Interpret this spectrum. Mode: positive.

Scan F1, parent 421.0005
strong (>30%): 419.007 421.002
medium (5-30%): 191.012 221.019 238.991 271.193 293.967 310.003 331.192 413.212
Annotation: Tentatively Sucralose, OCC1OC(OC2(CCl)OC(CCl)C(O)C2O)C(O)C(O)C1Cl or a related isomer (C12H19Cl3O8, [M+Na]+). The selected precursor is its M+2 isotope peak. Observed at 2.4 min.

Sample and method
Organism or sample type: Homo sapiens
Acquired on: maXis
Study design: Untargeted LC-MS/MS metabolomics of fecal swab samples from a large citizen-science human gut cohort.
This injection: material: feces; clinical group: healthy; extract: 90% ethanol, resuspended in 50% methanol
Dataset: AmericanGut3K dataset
